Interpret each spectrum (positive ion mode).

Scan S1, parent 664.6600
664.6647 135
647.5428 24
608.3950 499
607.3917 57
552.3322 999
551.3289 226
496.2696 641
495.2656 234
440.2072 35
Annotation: Ion formula probably C43H86NO3+. Some main peaks are unassigned, so the spectrum may be mixed. tR 1539 s.

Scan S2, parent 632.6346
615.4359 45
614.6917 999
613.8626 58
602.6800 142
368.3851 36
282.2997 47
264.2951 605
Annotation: Ion formula probably C42H82NO2+. This scan alone may not settle the call. Some main peaks are unassigned, so the spectrum may be mixed. tR 1533 s.

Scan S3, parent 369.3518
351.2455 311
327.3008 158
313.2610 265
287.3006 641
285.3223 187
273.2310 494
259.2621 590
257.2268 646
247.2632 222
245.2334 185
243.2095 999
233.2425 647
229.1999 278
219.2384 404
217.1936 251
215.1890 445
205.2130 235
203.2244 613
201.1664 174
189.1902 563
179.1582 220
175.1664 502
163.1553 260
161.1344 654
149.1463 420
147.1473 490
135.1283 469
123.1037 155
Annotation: Ion formula probably C27H45+. Some main peaks are unassigned, so the spectrum may be mixed. tR 1551 s.

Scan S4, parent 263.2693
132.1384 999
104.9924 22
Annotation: Ion formula probably C14H35N2O2+. tR 1530 s.

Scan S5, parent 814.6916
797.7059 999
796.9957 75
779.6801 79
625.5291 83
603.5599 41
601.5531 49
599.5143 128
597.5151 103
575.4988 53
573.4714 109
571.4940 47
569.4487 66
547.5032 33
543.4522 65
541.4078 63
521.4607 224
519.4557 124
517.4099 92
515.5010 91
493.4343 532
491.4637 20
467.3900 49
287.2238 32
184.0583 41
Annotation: Peaks explained: 601.5531 C40H73O3+, 571.4940 C34H67O6+, 467.3900 C32H51O2+. Ion formula probably C51H92NO6+. tR 1558 s.

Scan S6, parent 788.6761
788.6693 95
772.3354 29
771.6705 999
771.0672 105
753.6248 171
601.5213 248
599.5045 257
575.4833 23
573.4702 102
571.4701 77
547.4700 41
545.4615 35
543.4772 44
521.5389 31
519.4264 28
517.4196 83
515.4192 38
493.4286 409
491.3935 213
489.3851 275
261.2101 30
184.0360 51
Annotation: Ion formula probably C49H90NO6+. This scan alone may not settle the call. tR 1546 s.

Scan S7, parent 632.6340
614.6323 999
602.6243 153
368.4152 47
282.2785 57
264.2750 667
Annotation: Fragment formulas: 602.6243 C41H80NO+, 282.2785 C18H36NO+. Ion formula probably C42H82NO2+. tR 1524 s.

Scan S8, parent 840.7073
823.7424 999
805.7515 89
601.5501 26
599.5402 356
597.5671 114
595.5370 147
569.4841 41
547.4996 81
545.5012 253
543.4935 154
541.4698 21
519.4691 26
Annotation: Ion formula probably C53H94NO6+. This scan alone may not settle the call. tR 1557 s.

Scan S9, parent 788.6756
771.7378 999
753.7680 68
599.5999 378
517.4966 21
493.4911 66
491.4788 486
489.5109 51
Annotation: Ion formula probably C49H90NO6+. This scan alone may not settle the call. Some main peaks are unassigned, so the spectrum may be mixed. tR 1537 s.

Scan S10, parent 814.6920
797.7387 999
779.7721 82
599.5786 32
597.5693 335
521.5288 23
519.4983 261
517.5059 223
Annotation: Composition C51H92NO6+; not identified further. This scan alone may not settle the call. Some main peaks are unassigned, so the spectrum may be mixed. tR 1545 s.

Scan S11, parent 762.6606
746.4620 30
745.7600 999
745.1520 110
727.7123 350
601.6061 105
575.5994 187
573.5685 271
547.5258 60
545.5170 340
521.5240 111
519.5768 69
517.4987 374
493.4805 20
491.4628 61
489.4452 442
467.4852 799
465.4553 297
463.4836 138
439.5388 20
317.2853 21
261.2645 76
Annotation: Composition C47H88NO6+; not identified further. This scan alone may not settle the call. tR 1542 s.

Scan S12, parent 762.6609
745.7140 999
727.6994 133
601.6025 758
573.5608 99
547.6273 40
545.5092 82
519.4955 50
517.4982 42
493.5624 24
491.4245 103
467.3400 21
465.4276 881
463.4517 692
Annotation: Ion formula probably C47H88NO6+. This scan alone may not settle the call. tR 1533 s.

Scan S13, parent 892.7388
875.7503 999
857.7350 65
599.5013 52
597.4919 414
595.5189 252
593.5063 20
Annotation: Ion formula probably C57H98NO6+. Some main peaks are unassigned, so the spectrum may be mixed. tR 1562 s.

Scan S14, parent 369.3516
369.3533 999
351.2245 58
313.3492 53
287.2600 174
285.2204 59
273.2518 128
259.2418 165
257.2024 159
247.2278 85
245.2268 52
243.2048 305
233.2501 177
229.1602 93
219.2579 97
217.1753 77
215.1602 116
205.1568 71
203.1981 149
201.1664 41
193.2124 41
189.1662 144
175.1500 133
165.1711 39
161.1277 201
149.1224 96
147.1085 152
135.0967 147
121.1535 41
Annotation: Ion formula probably C27H45+. This scan alone may not settle the call. tR 1527 s.

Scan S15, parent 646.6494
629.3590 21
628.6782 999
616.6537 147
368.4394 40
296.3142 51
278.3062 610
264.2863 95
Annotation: Ion formula probably C43H84NO2+. This scan alone may not settle the call. Some main peaks are unassigned, so the spectrum may be mixed. tR 1536 s.

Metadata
MS platform: LTQ Velos ETD
Method: LC-MS/MS lipidomics positive mode
Run type: pooled QC
Study: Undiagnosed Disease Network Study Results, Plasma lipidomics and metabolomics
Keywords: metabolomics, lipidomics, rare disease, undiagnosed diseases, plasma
